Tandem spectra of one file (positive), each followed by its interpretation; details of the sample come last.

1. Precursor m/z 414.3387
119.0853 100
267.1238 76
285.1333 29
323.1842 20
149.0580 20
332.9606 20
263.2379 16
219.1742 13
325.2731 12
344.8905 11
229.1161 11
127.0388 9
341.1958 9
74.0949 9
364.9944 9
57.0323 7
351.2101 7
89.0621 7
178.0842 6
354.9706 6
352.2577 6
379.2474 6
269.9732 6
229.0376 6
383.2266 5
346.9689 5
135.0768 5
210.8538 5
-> Best ion formula, uncertain: C27H44NO2+. Much of the strong signal is not assigned to this ion. RT 14.5 min.

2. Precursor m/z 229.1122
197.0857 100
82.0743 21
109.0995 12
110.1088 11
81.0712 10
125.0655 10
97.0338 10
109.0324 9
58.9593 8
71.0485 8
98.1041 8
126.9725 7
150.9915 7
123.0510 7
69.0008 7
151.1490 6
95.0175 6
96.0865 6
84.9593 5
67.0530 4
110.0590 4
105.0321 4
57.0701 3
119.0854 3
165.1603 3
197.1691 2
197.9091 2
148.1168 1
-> Neutral losses: CH4O to 197.0857. RT 14.8 min.

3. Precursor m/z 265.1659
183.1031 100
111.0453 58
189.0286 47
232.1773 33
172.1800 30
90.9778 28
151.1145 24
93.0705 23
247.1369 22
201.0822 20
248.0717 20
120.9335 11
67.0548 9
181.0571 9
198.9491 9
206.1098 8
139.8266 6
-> Best ion formula, uncertain: C12H25O6+. This scan alone may not settle the call. RT 14.9 min.

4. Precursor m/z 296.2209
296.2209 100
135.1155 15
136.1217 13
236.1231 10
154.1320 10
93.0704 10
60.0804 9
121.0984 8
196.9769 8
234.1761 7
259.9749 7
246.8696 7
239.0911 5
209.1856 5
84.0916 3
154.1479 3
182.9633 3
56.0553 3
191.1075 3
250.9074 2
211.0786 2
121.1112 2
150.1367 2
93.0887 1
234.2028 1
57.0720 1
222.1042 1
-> Unknown. RT 14.8 min.

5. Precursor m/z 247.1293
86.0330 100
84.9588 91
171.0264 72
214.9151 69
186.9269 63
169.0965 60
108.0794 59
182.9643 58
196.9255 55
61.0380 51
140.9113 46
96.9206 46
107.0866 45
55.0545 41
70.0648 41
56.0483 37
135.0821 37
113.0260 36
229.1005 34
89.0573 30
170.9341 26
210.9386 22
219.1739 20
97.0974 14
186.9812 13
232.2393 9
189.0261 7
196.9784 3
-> No confident match or formula. RT 14.5 min.

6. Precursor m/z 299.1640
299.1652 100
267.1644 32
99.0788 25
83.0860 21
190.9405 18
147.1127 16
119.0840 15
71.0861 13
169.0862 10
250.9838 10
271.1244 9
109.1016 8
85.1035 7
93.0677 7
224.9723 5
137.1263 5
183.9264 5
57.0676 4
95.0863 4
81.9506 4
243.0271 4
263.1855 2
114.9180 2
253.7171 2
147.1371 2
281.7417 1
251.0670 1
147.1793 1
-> Unknown. RT 14.9 min.

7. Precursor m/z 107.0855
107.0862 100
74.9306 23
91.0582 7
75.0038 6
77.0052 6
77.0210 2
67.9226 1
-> Best ion formula, uncertain: C8H11+. RT 14.8 min.

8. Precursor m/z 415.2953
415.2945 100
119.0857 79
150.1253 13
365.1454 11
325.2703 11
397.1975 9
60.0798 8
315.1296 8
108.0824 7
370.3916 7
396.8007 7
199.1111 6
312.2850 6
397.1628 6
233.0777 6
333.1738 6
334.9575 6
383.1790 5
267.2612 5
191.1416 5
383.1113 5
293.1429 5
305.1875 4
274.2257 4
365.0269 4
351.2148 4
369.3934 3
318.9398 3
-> Unassigned. RT 14.8 min.

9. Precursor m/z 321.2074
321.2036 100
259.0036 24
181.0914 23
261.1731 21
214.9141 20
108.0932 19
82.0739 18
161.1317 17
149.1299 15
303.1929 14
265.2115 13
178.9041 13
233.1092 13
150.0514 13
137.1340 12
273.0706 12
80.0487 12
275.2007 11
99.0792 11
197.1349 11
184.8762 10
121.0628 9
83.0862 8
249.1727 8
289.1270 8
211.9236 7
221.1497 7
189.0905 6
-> Best ion formula, uncertain: C19H29O4+. RT 14.6 min.

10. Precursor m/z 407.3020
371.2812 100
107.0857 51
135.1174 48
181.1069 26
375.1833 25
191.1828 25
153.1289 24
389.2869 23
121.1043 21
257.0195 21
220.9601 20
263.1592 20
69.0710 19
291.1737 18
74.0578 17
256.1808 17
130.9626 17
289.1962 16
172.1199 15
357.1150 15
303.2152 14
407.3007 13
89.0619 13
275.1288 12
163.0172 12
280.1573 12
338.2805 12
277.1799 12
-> Neutral losses: 2 H2O to 371.2812. RT 14.9 min.

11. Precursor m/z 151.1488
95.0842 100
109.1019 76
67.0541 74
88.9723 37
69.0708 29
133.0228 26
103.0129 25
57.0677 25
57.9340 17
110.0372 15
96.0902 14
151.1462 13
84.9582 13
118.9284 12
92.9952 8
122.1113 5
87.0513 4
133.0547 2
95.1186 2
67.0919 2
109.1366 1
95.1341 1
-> Ion formula C11H19+; adduct and structure open. RT 14.7 min.

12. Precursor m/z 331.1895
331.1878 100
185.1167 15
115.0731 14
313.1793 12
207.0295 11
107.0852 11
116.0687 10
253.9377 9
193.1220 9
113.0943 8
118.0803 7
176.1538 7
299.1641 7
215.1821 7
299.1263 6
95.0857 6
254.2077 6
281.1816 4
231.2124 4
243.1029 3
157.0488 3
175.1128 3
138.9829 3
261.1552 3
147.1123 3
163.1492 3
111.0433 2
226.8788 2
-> Best ion formula, uncertain: C20H27O4+. This scan alone may not settle the call. RT 14.8 min.

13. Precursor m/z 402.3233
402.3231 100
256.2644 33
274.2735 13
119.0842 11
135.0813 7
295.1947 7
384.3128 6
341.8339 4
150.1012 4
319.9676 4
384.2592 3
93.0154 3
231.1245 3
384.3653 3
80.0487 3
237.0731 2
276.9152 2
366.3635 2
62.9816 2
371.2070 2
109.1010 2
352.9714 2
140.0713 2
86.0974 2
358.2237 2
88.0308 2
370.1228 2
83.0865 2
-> Neutral losses: H2O to 384.3128, C6H10O4 to 256.2644. RT 14.6 min.

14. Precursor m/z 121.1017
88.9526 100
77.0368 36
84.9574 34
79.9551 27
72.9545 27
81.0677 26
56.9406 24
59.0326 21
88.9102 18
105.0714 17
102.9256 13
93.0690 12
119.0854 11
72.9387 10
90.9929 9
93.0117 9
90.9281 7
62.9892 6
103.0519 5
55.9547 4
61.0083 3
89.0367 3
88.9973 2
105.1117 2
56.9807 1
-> Best ion formula, uncertain: C9H13+. Much of the strong signal is not assigned to this ion. RT 14.7 min.

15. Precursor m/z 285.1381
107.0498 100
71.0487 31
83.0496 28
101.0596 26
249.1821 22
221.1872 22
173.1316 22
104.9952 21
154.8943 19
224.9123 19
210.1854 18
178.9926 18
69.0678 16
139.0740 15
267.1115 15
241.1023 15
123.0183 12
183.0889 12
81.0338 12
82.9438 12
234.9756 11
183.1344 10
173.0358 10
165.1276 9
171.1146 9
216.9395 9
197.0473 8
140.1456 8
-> No confident match or formula. RT 14.5 min.

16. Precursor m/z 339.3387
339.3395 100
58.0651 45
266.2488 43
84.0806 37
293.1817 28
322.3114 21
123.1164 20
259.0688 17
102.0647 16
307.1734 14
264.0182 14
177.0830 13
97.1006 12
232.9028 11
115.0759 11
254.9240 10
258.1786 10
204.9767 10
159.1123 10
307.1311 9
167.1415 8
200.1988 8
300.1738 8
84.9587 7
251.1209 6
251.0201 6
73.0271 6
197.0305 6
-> Best ion formula, uncertain: C21H43N2O+. RT 14.5 min.

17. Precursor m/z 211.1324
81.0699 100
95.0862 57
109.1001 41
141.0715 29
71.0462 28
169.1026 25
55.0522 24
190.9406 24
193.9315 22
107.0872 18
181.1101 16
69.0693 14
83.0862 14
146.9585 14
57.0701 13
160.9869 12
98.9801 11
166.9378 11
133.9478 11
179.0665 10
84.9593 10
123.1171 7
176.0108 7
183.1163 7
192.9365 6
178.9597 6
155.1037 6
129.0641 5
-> Formula candidates: C12H19O3+ (37% of fragment height). RT 14.4 min.

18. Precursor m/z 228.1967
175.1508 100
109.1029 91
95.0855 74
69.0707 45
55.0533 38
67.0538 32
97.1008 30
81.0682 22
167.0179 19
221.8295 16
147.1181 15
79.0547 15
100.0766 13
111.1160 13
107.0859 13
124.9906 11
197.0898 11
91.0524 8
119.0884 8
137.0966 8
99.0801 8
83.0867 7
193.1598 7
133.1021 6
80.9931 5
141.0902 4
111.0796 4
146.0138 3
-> Ion formula C13H26NO2+; adduct and structure open. This scan alone may not settle the call. RT 14.8 min.

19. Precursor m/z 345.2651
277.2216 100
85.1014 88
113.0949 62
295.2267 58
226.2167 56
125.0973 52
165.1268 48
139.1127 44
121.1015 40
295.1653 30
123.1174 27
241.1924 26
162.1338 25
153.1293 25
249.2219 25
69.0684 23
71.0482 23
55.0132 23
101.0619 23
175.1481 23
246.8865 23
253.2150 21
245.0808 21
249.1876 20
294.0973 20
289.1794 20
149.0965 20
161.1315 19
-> Best ion formula, uncertain: C19H37O5+. RT 14.9 min.

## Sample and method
Organism or sample type: Mus musculus
Instrument: 6545 Q-TOF LC/MS
Run details: latitude and longitude as deposited: 40.00 N, 83.02 W; material: bronchoalveolar lavage fluid; treatment: ARDS, sham treatment; extract: chloroform-methanol-water (1:3:1); health: ARDS
Study: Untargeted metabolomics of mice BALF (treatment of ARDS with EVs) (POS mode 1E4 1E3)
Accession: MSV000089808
